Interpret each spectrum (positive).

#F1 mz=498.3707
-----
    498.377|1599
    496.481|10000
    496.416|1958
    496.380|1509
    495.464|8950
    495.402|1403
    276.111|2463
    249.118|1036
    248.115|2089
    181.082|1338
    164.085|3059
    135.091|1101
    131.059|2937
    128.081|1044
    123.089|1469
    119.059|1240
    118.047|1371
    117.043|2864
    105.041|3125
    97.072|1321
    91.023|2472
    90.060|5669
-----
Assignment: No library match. No formula scored well. Small ions: 135.091 C8H11N2+, 128.081 C5H10N3O+. It comes off at 421 s.

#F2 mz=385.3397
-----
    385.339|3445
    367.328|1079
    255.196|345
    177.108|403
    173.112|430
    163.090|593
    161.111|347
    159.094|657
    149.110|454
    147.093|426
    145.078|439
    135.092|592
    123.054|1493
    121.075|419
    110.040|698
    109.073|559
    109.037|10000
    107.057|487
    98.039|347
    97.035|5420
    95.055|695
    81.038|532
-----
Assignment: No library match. No formula scored well. Neutral losses: H2O to 367.328. Small ions: 135.092 C8H11N2+. It comes off at 425 s.

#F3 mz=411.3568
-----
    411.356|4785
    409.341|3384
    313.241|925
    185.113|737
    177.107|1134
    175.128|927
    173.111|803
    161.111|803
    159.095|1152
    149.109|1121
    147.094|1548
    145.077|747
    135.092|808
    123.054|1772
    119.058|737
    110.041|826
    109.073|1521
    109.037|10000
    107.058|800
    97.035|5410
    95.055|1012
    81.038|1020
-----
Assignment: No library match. No formula scored well. Small ions: 135.092 C8H11N2+. It comes off at 426 s.

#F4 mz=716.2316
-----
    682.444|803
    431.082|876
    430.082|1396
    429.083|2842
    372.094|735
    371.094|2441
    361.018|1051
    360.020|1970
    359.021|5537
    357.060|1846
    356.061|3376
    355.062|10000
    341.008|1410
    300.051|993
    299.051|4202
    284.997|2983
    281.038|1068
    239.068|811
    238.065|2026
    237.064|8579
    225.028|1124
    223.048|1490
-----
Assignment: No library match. Formula candidates: C33H38N3O15+ 0.09. It comes off at 427 s.

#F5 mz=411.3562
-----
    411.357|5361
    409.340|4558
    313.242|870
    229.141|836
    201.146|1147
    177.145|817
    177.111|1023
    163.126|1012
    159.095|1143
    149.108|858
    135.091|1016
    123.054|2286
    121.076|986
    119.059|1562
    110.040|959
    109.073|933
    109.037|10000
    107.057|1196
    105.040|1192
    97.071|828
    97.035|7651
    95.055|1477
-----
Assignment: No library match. No formula scored well. Small ions: 135.091 C8H11N2+, 121.076 C7H9N2+. It comes off at 429 s.

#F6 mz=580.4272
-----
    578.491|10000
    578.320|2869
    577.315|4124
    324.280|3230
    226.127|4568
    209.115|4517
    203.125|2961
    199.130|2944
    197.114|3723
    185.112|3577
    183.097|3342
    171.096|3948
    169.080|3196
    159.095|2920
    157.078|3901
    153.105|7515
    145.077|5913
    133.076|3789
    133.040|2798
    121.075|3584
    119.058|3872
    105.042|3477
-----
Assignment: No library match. No formula scored well. Small ions: 133.076 C8H9N2+. It comes off at 430 s.

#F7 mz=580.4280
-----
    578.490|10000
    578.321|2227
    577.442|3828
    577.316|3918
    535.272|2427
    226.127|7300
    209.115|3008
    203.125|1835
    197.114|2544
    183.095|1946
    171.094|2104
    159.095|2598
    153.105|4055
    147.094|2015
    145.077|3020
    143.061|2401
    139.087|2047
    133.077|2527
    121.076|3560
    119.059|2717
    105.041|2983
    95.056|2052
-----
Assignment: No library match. No formula scored well. Small ions: 139.087 C7H11N2O+, 133.077 C8H9N2+, 121.076 C7H9N2+. It comes off at 433 s.

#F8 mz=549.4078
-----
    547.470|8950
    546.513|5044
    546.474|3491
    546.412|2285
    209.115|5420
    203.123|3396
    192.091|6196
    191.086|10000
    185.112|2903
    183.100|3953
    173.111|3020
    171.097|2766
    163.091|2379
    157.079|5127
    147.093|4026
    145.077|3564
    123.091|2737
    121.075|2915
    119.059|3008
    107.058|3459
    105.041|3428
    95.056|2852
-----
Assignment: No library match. No formula scored well. Small ions: 123.091 C7H11N2+. It comes off at 434 s.

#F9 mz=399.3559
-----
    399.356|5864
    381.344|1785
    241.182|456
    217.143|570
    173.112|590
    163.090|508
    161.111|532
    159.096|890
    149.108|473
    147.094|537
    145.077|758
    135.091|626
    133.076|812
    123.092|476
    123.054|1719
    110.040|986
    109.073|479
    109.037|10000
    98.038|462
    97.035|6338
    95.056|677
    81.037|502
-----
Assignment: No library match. No formula scored well. Neutral losses: H2O to 381.344. Small ions: 135.091 C8H11N2+, 133.076 C8H9N2+. It comes off at 436 s.

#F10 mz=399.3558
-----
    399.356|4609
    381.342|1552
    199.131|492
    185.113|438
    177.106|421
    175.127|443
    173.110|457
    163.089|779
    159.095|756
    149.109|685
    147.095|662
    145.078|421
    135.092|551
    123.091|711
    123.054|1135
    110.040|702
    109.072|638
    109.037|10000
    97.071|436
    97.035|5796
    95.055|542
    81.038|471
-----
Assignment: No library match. No formula scored well. Small ions: 135.092 C8H11N2+, 123.091 C7H11N2+. It comes off at 440 s.

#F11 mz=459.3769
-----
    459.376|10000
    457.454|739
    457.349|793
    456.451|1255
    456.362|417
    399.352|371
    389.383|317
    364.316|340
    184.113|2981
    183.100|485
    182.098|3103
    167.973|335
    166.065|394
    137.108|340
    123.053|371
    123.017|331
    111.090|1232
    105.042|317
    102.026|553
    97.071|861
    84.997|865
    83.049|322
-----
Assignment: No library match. No formula scored well. Small ions: 137.108 C8H13N2+, 83.049 C5H7O+. It comes off at 443 s.

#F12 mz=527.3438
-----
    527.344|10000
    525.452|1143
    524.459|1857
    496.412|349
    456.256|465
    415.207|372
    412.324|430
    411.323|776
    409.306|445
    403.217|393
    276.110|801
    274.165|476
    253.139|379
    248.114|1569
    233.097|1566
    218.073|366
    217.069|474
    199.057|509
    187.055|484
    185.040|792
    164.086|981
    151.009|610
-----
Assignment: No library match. No formula scored well. It comes off at 445 s.

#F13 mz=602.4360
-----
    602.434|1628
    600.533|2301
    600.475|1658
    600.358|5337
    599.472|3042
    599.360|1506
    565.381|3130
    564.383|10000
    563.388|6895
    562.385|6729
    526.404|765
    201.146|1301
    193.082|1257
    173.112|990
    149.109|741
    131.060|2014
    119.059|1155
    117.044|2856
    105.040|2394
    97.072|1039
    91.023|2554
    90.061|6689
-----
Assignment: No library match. No formula scored well. Small ions: 131.060 C8H7N2+. It comes off at 450 s.

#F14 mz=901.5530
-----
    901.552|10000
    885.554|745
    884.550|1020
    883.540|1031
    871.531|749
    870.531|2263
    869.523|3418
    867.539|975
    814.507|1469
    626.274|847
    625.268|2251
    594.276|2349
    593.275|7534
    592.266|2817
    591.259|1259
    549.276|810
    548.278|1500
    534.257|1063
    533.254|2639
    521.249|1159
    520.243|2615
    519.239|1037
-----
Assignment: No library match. No formula scored well. Neutral losses: H2O to 883.540, CH4O to 869.523. It comes off at 453 s.

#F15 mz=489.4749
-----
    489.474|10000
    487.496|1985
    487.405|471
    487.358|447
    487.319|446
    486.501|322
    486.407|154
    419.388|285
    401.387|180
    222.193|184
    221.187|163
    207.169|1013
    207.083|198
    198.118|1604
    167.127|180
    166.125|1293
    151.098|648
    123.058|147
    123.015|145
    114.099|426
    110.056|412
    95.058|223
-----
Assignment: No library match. No formula scored well. Small ions: 151.098 C7H11N4+. It comes off at 461 s.

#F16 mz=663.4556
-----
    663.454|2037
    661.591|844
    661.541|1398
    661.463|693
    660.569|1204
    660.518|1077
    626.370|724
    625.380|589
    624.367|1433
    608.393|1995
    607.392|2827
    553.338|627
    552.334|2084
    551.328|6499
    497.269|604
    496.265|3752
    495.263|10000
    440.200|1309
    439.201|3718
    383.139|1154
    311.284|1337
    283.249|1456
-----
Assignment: Composition C42H64O4P+; not identified further. This scan alone may not settle the call. It comes off at 476 s.

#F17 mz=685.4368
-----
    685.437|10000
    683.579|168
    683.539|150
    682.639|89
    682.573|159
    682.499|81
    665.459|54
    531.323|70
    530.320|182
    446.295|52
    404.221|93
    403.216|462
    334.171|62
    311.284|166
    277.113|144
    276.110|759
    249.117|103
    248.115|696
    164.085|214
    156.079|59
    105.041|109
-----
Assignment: Ion formula probably C42H63NaO4P+. Another ion of the same compound would help confirm this. It comes off at 477 s.

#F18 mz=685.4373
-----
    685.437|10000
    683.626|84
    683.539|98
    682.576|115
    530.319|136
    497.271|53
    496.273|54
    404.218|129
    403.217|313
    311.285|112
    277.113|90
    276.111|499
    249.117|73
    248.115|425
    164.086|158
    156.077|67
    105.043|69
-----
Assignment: Ion formula probably C42H63NaO4P+. Another ion of the same compound would help confirm this. It comes off at 479 s.

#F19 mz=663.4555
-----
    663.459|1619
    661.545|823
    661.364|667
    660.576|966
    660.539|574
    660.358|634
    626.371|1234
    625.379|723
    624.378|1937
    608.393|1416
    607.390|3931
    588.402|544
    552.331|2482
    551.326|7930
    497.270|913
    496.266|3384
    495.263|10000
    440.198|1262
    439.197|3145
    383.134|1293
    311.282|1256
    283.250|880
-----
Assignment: Composition C42H64O4P+; not identified further. This scan alone may not settle the call. It comes off at 479 s.

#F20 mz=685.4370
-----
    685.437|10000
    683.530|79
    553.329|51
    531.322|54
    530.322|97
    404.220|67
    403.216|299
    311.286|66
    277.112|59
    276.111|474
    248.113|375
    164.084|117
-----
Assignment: Ion formula probably C42H63NaO4P+. Another ion of the same compound would help confirm this. It comes off at 480 s.

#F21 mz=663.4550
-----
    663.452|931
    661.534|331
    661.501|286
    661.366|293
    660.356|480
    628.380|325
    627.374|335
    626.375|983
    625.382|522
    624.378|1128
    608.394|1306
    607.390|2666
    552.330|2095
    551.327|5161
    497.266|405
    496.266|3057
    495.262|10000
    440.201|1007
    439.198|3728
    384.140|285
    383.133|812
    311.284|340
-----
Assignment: Composition C42H64O4P+; not identified further. This scan alone may not settle the call. It comes off at 482 s.

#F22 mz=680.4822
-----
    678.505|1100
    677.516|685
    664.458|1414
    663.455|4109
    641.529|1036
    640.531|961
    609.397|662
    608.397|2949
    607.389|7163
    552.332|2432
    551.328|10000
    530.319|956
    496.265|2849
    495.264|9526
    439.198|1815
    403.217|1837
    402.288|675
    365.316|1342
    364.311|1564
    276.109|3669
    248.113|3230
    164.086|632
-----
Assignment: Likely Tris(2,4-di-tert-butylphenyl)phosphate, CC(C)(C)c1ccc(OP(=O)(Oc2ccc(C(C)(C)C)cc2C(C)(C)C)Oc2ccc(C(C)(C)C)cc2C(C)(C)C)c(C(C)(C)C)c1 (C42H63O4P, [M+NH4]+). Likely class: Organic phosphoric acids and derivatives. It comes off at 483 s.
Peak assignments: 663.455 C42H64O4P+; 608.397 C38H57O4P+•; 607.389 C38H56O4P+; 551.328 C34H48O4P+; 495.264 C30H40O4P+
Candidates for C42H63O4P [M+NH4]+, with the chance of each: Tris(2,4-di-tert-butylphenyl)phosphate, CC(C)(C)c1ccc(OP(=O)(Oc2ccc(C(C)(C)C)cc2C(C)(C)C)Oc2ccc(C(C)(C)C)cc2C(C)(C)C)c(C(C)(C)C)c1: 0.71; other: 0.29

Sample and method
Species: Moorena bouillonii
MS platform: impact HD
Material: cyanobacterial biomass
Setting: Guam
Latitude and longitude as deposited: 13.44 N, 144.64 E
Extract: dichloromethane-methanol (2:1)
Shrimp association: shrimp
Study: Moorena bouillonii extracts
Tags: Cyanobacterium, Moorena bouillonii
